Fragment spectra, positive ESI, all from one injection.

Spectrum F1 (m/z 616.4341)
MAIN PEAKS [15-100%] at m/z 67.0545 [C5H7+],475.4146 [C31H55O3+ (loss of C2H8NO4P)],476.4170.
OTHER PEAKS [0-15%] at m/z 57.0706 [C4H9+],89.0594,97.1006 [C7H13+],111.1162 [C8H15+],119.0850 [C9H11+],124.1180,132.0897,194.1972,207.0993,216.0628 [C5H15NO6P+],221.1380,254.1409,256.1644,277.1477,383.3672 [C28H47+].
What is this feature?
Ion formula probably C33H63NO7P+. tR 6.2 min.

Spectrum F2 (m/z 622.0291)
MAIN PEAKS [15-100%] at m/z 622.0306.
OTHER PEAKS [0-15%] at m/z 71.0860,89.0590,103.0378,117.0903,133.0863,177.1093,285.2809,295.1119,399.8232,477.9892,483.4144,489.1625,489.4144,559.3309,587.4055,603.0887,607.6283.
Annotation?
By mass alone: 133.0863 C6H13O3+, 89.0590 C4H9O2+, 71.0860 C5H11+. Commonly read as 133.0863 (polyethylene glycol unit), 89.0590 (polyethylene glycol unit), though other structures fit. Formula: undetermined. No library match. tR 6.1 min.

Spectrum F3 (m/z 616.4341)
MAIN PEAKS [15-100%] at m/z 129.0539 [C6H9O3+],475.4145 [C31H55O3+ (loss of C2H8NO4P)],476.4181.
OTHER PEAKS [0-15%] at m/z 89.0603,117.0546 [C5H9O3+],130.0586,131.0702 [C6H11O3+],133.0887,163.1106,177.1117,199.1227,207.1020 [C12H15O3+],263.1647 [C16H23O3+],309.1851 [C21H25O2+],319.2976 [C22H39O+],369.2565 [C21H38O3P+],383.3700,563.3510.
Annotation?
Ion formula probably C33H63NO7P+. tR 6.2 min.

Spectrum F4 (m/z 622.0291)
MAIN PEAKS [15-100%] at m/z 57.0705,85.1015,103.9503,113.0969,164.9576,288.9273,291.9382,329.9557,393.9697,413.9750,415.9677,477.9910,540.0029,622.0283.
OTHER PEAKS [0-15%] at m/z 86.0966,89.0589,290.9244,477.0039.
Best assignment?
By mass alone: 113.0969 C7H13O+, 89.0589 C4H9O2+, 86.0966 C5H12N+, 85.1015 C6H13+, 57.0705 C4H9+. Commonly read as 89.0589 (polyethylene glycol unit), 86.0966 (leucine or isoleucine immonium), though other structures fit. Formula: undetermined. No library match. tR 6.2 min.

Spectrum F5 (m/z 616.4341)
MAIN PEAKS [15-100%] at m/z 55.0189,55.0543 [C4H7+],57.0707 [C4H9+],69.0700 [C5H9+],73.0275 [C3H5O2+],79.0534 [C6H7+],81.0710,82.0721,84.0897,87.0441 [C4H7O2+],91.0538 [C7H7+],95.0853 [C7H11+],121.0633,131.0861 [C10H11+],154.0737,175.0734,177.1251,191.1112.
What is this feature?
Likely formula C33H62NO7P ([M+H]+, ion C33H63NO7P+). Class: Glycerophospholipids. This scan alone may not settle the call. tR 6.2 min.

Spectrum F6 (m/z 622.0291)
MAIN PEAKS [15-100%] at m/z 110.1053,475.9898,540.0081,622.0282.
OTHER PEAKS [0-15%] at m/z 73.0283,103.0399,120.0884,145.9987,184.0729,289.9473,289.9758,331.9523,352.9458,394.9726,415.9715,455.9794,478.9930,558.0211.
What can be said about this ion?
By mass alone: 73.0283 C3H5O2+. Formula: undetermined. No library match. tR 6.1 min.

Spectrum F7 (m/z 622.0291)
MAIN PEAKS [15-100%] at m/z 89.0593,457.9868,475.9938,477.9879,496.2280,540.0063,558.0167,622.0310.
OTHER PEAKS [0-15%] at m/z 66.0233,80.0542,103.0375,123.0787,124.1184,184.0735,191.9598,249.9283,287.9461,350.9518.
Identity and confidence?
By mass alone: 89.0593 C4H9O2+. Commonly read as 89.0593 (polyethylene glycol unit), though other structures fit. Formula: undetermined. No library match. tR 6.3 min.

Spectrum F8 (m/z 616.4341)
MAIN PEAKS [15-100%] at m/z 55.0541 [C4H7+],57.0704 [C4H9+],67.0548 [C5H7+],69.0705 [C5H9+],81.0687,89.0593,93.0704 [C7H9+],95.0846 [C7H11+],97.1005 [C7H13+],103.0377,109.0654 [C7H9O+],109.1021,110.1053,123.0804 [C8H11O+],129.0539 [C6H9O3+],149.0950 [C10H13O+],173.9406,177.1113.
What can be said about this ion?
Likely formula C33H62NO7P ([M+H]+, ion C33H63NO7P+). This scan alone may not settle the call. tR 6.2 min.

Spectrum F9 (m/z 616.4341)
MAIN PEAKS [15-100%] at m/z 57.0339 [C3H5O+],59.0500 [C3H7O+],69.0706 [C5H9+],81.0703 [C6H9+],83.0847 [C6H11+],85.0648 [C5H9O+],87.0455,89.0585,95.0853 [C7H11+],111.1159 [C8H15+],117.0908 [C6H13O2+],119.0848 [C9H11+],122.1035,129.0554 [C6H9O3+],133.0987,163.1106,177.1270 [C12H17O+],452.2601.
Identity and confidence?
Ion formula probably C33H63NO7P+. Class: Glycerophospholipids. This scan alone may not settle the call. tR 6.1 min.

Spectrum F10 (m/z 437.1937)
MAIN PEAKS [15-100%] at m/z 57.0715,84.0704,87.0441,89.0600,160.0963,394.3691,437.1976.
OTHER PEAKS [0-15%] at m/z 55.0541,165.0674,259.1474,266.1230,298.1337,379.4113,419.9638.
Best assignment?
By mass alone: 89.0600 C4H9O2+, 87.0441 C4H7O2+, 55.0541 C4H7+. Commonly read as 89.0600 (polyethylene glycol unit), though other structures fit. Formula: undetermined. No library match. tR 6.2 min.

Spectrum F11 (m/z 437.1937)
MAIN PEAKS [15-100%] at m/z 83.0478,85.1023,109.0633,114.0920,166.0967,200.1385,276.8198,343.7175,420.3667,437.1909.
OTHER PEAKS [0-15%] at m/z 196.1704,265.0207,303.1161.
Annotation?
Ion formula probably C24H30NaO6+. This scan alone may not settle the call. tR 6.2 min.

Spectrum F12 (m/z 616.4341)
MAIN PEAKS [15-100%] at m/z 55.0540 [C4H7+],56.0219,57.0354,58.0412,58.9599,67.0535 [C5H7+],70.0732,81.0703 [C6H9+],83.0849 [C6H11+],85.0648 [C5H9O+],91.0544 [C7H7+],93.0685,95.0843,109.1019 [C8H13+],111.1184,133.0999,163.0728,430.9340.
What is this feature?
Likely formula C33H62NO7P ([M+H]+, ion C33H63NO7P+). This scan alone may not settle the call. tR 6.2 min.

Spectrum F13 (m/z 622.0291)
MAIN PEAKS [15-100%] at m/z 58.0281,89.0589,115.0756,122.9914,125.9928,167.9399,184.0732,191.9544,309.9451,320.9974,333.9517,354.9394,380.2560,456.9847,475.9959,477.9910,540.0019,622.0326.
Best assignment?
By mass alone: 115.0756 C6H11O2+, 89.0589 C4H9O2+, 58.0281 C2H4NO+. Commonly read as 89.0589 (polyethylene glycol unit), though other structures fit. Formula: undetermined. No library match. tR 6.1 min.

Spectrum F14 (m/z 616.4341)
MAIN PEAKS [15-100%] at m/z 55.0186 [C3H3O+],55.0548 [C4H7+],57.0336 [C3H5O+],67.0545 [C5H7+],69.0702 [C5H9+],81.0698 [C6H9+],93.0698 [C7H9+],109.0993,120.0878,133.0850,133.1000,161.0928,177.1250,209.0750,308.1602 [C13H27NO5P+].
OTHER PEAKS [0-15%] at m/z 71.0486 [C4H7O+],163.0737,275.9709.
Which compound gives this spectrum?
Ion formula probably C33H63NO7P+. tR 6.2 min.

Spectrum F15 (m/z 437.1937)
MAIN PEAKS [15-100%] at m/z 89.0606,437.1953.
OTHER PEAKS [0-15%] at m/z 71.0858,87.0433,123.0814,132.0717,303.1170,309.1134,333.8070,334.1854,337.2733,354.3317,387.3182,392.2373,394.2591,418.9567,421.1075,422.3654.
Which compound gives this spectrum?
Ion formula probably C24H30NaO6+. This scan alone may not settle the call. tR 6.1 min.

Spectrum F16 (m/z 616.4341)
MAIN PEAKS [15-100%] at m/z 89.0602,475.4148 [C31H55O3+ (loss of C2H8NO4P)],476.4186.
OTHER PEAKS [0-15%] at m/z 69.0705 [C5H9+],71.0862 [C5H11+],83.0858 [C6H11+],109.1006 [C8H13+],121.0998,129.0541 [C6H9O3+],157.0417,235.2426 [C17H31+],277.1445 [C16H21O4+],332.3405,383.3670 [C28H47+],384.3720,444.4198 [C30H54NO+ (loss of C3H9O6P)],477.4187 [C30H55NO3+•],616.4392 [precursor].
Which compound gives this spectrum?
Likely formula C33H62NO7P ([M+H]+, ion C33H63NO7P+). Class: Glycerophospholipids. tR 6.2 min.

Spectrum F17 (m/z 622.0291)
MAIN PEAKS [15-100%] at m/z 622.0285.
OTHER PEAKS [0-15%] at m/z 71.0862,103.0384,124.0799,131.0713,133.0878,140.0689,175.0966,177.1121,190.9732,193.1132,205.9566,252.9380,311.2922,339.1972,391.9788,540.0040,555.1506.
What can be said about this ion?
By mass alone: 103.0384 C4H7O3+, 71.0862 C5H11+. Formula: undetermined. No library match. tR 6.1 min.

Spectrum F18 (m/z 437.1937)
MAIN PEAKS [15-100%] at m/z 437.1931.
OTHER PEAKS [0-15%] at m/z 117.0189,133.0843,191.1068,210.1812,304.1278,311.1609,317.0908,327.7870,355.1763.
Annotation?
Ion formula probably C24H30NaO6+. This scan alone may not settle the call. tR 6.2 min.

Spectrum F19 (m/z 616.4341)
MAIN PEAKS [15-100%] at m/z 55.0545 [C4H7+],67.0557,69.0707 [C5H9+],81.0696 [C6H9+],83.0853 [C6H11+],85.1007 [C6H13+],89.0593,95.0842,109.1018 [C8H13+],121.1032,123.1171 [C9H15+],129.0557,133.0827,133.0999,159.1180,165.0901 [C10H13O2+],177.1261,191.1053.
Annotation?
Likely formula C33H62NO7P ([M+H]+, ion C33H63NO7P+). This scan alone may not settle the call. tR 6.2 min.

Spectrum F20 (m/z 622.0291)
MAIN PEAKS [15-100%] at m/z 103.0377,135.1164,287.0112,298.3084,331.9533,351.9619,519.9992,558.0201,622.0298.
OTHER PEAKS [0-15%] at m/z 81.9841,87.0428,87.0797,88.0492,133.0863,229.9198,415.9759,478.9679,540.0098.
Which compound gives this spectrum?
By mass alone: 135.1164 C10H15+, 133.0863 C6H13O3+. Commonly read as 133.0863 (polyethylene glycol unit), though other structures fit. Formula: undetermined. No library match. tR 6.1 min.

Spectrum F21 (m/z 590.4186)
MAIN PEAKS [15-100%] at m/z 89.0593,103.0400,173.0213 [C3H10O6P+],177.1124,357.3520 [C26H45+],449.3992 [C29H53O3+ (loss of C2H8NO4P)],450.4027.
OTHER PEAKS [0-15%] at m/z 97.0999,113.1318 [C8H17+],132.0790,147.1160 [C11H15+],184.0741 [C5H15NO4P+],209.1084,261.0778,267.2658,313.2089,352.2496 [C20H34NO4+],418.4064 [C28H52NO+ (loss of C3H9O6P)].
Best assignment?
Ion formula probably C31H61NO7P+. tR 6.3 min.

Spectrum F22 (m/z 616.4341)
MAIN PEAKS [15-100%] at m/z 55.0547 [C4H7+],56.0583,67.0552 [C5H7+],68.0578,69.0699 [C5H9+],74.0313,81.0712,85.0645 [C5H9O+],93.0708 [C7H9+],95.0846 [C7H11+],106.0737,107.0858 [C8H11+],127.0497,129.0540 [C6H9O3+],202.1339,275.0496,499.2068,587.5378.
What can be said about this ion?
Likely the lipid PE 28:1 (C33H64NO8P, [M+H-H2O]+). tR 6.1 min.

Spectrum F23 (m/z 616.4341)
MAIN PEAKS [15-100%] at m/z 55.0182 [C3H3O+],55.0556,57.0336 [C3H5O+],58.0730,65.0401,67.0541 [C5H7+],69.0696 [C5H9+],70.0743,73.0275 [C3H5O2+],73.0629,79.0541 [C6H7+],81.0704 [C6H9+],87.0454,91.0544 [C7H7+],95.0846 [C7H11+],107.0076,121.0621,129.0547 [C6H9O3+].
Identity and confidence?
Ion formula probably C33H63NO7P+. Class: Glycerophospholipids. This scan alone may not settle the call. tR 6.1 min.

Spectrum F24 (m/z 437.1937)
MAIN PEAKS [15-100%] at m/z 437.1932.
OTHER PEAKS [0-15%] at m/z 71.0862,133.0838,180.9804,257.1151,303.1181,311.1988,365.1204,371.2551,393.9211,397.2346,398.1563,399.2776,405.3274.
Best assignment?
Ion formula probably C24H30NaO6+. This scan alone may not settle the call. tR 6.3 min.

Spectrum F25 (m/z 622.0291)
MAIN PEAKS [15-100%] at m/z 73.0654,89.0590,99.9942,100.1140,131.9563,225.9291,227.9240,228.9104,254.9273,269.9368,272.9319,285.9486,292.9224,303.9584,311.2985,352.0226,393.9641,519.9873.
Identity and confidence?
By mass alone: 89.0590 C4H9O2+, 73.0654 C4H9O+. Commonly read as 89.0590 (polyethylene glycol unit), though other structures fit. Formula: undetermined. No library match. tR 6.2 min.

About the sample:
MS platform: 6545 Q-TOF LC/MS
Run type: blank
Method: Agilent 6545 Q-TOF LC/MS
Data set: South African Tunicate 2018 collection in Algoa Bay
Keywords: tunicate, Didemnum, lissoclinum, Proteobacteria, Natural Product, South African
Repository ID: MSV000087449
